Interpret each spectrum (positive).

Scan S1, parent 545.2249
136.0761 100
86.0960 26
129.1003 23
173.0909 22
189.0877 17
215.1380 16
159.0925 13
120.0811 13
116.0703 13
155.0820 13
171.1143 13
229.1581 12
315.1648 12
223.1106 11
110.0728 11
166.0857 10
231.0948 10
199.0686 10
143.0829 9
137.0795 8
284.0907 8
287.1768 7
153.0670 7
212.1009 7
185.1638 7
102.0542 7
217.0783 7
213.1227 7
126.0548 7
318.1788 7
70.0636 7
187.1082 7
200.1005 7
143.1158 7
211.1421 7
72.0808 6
Ion C26H33N4O9+, likely [M+H]+ of C26H32N4O9; structure open. This scan alone may not settle the call. Elutes at 3.2 min.
Assigned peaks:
72.0808 C4H10N+
86.0960 C5H12N+
102.0542 C4H8NO2+
116.0703 C5H10NO2+
120.0811 C8H10N+
126.0548 C6H8NO2+
136.0761 C8H10NO+
155.0820 C7H11N2O2+
159.0925 C10H11N2+
166.0857 C9H12NO2+
187.1082 C8H15N2O3+
189.0877 C7H13N2O4+
213.1227 C10H17N2O3+
223.1106 C14H13N3+•
229.1581 C16H21O+
Possible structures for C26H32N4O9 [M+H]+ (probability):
NC(CCC(=O)O)C(=O)NC(CO)C(=O)NC(Cc1ccc(O)cc1)C(=O)NC(Cc1ccccc1)C(=O)O (in silico): 17%
something else: 83%

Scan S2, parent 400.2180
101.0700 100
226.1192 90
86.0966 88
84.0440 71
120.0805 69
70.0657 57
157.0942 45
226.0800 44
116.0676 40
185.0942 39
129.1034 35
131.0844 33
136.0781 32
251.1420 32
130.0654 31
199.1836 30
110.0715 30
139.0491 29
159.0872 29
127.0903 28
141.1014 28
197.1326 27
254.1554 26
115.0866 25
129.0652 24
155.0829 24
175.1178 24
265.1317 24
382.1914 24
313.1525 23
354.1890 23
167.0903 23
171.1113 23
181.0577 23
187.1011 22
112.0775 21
Tentative composition C17H30N5O6+. Possibly formed in the source. Elutes at 3.2 min.
Assigned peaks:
70.0657 C4H8N+
84.0440 C4H6NO+
86.0966 C5H12N+
110.0715 C5H8N3+
115.0866 C5H11N2O+
120.0805 C8H10N+
129.0652 C5H9N2O2+
130.0654 C9H8N+
141.1014 C7H13N2O+
159.0872 C5H11N4O2+
185.0942 C11H11N3+•
226.1192 C10H16N3O3+
251.1420 C16H17N3+•
354.1890 C16H26N4O5+•

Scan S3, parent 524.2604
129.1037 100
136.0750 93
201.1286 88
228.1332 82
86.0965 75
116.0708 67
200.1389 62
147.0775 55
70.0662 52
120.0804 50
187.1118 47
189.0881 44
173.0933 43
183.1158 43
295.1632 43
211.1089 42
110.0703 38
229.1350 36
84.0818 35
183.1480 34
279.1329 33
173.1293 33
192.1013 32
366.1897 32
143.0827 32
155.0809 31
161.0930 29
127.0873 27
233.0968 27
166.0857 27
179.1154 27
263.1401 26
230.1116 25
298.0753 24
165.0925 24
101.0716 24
Small ions: 120.0804 C8H10N+, 116.0708 C5H10NO2+, 86.0965 C5H12N+. Elutes at 3.3 min.

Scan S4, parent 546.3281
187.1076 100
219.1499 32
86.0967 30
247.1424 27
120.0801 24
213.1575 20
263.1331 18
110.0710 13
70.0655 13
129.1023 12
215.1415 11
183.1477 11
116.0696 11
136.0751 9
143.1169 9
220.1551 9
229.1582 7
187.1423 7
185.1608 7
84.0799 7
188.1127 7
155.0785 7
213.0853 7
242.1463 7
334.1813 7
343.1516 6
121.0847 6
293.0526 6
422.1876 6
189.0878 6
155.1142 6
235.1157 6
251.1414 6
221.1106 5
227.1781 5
Ion C28H44N5O6+, likely [M+H]+ of C28H43N5O6; structure open. Class: Polypeptides. This scan alone may not settle the call. Elutes at 3.7 min.
Assigned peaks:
70.0655 C4H8N+
84.0799 C5H10N+
86.0967 C5H12N+
110.0710 C5H8N3+
120.0801 C8H10N+
129.1023 C6H13N2O+
136.0751 C8H10NO+
187.1076 C8H15N2O3+
189.0878 C7H13N2O4+
215.1415 C13H17N3+•
219.1499 C13H19N2O+
229.1582 C16H21O+
242.1463 C6H20N5O5+
293.0526 C11H9N4O6+

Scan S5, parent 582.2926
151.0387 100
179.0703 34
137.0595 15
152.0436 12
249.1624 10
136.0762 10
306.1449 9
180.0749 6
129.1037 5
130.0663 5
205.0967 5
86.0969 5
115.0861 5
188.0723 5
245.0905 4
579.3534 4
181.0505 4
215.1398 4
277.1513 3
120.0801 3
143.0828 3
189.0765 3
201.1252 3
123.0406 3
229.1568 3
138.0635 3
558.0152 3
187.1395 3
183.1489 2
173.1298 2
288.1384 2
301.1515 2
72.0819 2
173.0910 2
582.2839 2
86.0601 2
Ion C30H40N5O7+, likely [M+H]+ of C30H39N5O7; structure open. Class: Polypeptides. This scan alone may not settle the call. Elutes at 3.8 min.
Assigned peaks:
86.0969 C5H12N+
115.0861 C5H11N2O+
136.0762 C8H10NO+
137.0595 C8H9O2+
151.0387 C8H7O3+
179.0703 C10H11O3+
205.0967 C11H13N2O2+
306.1449 C15H20N3O4+
Possible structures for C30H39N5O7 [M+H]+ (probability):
CCC(C)C(NC(=O)C(N)Cc1ccc(O)cc1)C(=O)NC(C(=O)NC(Cc1c[nH]c2ccccc12)C(=O)O)C(C)O (in silico): 7%
CC(C)CC(NC(=O)C(N)Cc1ccc(O)cc1)C(=O)NC(C(=O)NC(Cc1c[nH]c2ccccc12)C(=O)O)C(C)O (in silico): 5%
something else: 88%

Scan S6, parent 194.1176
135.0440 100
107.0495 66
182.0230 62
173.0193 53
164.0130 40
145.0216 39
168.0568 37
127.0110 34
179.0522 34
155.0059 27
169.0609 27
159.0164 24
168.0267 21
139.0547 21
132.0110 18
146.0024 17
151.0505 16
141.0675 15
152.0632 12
Ion formula C11H16NO2+; adduct and structure open. Much of the strong signal is not assigned to this ion. Elutes at 4.5 min.

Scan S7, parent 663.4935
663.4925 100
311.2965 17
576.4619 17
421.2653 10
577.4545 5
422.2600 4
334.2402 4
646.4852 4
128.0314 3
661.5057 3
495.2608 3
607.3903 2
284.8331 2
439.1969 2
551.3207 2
Tentative composition C36H68N2NaO7+. Elutes at 10.1 min.

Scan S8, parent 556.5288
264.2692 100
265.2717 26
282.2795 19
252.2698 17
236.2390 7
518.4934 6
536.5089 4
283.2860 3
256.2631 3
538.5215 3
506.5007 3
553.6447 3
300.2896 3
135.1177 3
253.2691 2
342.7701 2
A weak lead: Cer 34:0;O3, C34H69NO4, [M+H]+. Elutes at 10.5 min.
Assigned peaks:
264.2692 C18H34N+
282.2795 C18H36NO+

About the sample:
Sample origin: Acinonyx jubatus
Mass spectrometer: maXis
Health: healthy
Material: feces
Study: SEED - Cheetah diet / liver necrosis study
Tags: cheetah, liver, diet, food, fecal
